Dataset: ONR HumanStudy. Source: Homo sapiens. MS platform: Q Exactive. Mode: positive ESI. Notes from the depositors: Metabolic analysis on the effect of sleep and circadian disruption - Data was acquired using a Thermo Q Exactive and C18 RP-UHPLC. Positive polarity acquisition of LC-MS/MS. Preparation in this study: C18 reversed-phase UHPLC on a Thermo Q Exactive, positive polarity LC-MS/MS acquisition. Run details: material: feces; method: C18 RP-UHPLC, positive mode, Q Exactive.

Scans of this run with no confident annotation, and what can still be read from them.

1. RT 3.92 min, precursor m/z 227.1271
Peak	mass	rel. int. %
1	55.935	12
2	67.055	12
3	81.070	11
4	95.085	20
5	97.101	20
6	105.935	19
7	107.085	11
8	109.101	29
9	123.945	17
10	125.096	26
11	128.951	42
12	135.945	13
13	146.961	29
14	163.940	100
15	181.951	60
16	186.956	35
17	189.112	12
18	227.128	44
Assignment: Composition C12H19O4+; not identified further. This scan alone may not settle the call. Some main peaks are unassigned, so the spectrum may be mixed.

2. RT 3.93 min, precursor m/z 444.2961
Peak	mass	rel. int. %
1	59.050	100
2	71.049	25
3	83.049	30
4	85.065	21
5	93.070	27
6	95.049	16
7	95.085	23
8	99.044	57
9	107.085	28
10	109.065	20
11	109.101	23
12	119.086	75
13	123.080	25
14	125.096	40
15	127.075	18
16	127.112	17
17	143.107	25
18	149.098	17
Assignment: Best ion formula, uncertain: C23H42NO7+. This ion alone may not settle the call.
Peak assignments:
  59.050 C3H7O+
  71.049 C4H7O+
  83.049 C5H7O+
  85.065 C5H9O+
  93.070 C7H9+
  95.049 C6H7O+
  95.085 C7H11+
  99.044 C5H7O2+
  107.085 C8H11+
  109.065 C7H9O+
  109.101 C8H13+
  119.086 C9H11+
  123.080 C8H11O+
  125.096 C8H13O+
  127.075 C7H11O2+
  127.112 C8H15O+
  143.107 C8H15O2+

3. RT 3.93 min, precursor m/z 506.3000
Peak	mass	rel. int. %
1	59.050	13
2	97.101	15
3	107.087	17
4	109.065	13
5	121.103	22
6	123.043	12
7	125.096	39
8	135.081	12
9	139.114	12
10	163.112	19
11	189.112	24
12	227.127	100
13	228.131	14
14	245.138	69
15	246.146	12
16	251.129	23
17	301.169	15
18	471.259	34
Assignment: Best ion formula, uncertain: C24H44NO10+.
Peak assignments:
  59.050 C3H7O+
  97.101 C7H13+
  107.087 C8H11+
  109.065 C7H9O+
  123.043 C7H7O2+
  125.096 C8H13O+
  135.081 C9H11O+
  163.112 C11H15O+
  189.112 C9H17O4+
  227.127 C12H19O4+
  245.138 C12H21O5+
  251.129 C14H19O4+
  471.259 C24H39O9+ (H2O + NH3 lost)

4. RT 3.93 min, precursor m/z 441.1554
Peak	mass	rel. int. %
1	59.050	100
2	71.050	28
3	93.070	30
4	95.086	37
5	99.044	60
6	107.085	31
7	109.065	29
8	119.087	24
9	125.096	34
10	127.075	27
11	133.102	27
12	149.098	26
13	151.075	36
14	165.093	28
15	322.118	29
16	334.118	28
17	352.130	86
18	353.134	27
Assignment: Low-mass fragments fit 133.102 C10H13+, 95.086 C7H11+, 93.070 C7H9+, 59.050 C3H7O+.

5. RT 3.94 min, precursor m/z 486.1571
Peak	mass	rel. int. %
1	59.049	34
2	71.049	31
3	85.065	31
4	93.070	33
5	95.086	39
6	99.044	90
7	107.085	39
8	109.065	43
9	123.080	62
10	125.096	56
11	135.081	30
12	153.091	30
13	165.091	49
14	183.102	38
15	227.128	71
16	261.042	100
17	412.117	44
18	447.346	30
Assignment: Low-mass fragments fit 107.085 C8H11+, 95.086 C7H11+, 59.049 C3H7O+.

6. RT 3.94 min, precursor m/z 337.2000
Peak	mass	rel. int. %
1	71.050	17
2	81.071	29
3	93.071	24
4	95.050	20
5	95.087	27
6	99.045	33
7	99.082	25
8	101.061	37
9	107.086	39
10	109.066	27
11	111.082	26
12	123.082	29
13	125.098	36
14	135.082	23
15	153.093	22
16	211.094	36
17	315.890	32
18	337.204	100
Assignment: Best ion formula, uncertain: C19H29O5+.
Peak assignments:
  71.050 C4H7O+
  81.071 C6H9+
  93.071 C7H9+
  95.050 C6H7O+
  95.087 C7H11+
  99.045 C5H7O2+
  99.082 C6H11O+
  101.061 C5H9O2+
  107.086 C8H11+
  109.066 C7H9O+
  111.082 C7H11O+
  123.082 C8H11O+
  337.204 C19H29O5+ (precursor)

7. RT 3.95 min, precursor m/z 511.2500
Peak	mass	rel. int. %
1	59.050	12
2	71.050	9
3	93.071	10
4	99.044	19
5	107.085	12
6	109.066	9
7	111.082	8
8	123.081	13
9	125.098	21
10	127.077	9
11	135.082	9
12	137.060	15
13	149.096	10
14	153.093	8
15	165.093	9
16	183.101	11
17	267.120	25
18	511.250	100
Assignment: Best ion formula, uncertain: C24H40NaO10+.
Peak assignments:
  59.050 C3H7O+
  71.050 C4H7O+
  93.071 C7H9+
  99.044 C5H7O2+
  107.085 C8H11+
  109.066 C7H9O+
  111.082 C7H11O+
  123.081 C8H11O+
  127.077 C7H11O2+
  137.060 C8H9O2+
  149.096 C10H13O+
  183.101 C10H15O3+
  267.120 C12H20NaO5+
  511.250 C24H40NaO10+ (precursor)

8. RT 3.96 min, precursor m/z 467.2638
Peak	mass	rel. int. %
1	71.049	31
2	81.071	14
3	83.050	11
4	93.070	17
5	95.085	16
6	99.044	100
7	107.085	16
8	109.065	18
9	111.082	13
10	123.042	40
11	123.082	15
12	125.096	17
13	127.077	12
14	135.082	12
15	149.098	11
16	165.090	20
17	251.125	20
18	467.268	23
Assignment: Low-mass fragments fit 127.077 C7H11O2+, 123.082 C8H11O+, 111.082 C7H11O+, 107.085 C8H11+, 95.085 C7H11+, 93.070 C7H9+, 81.071 C6H9+.
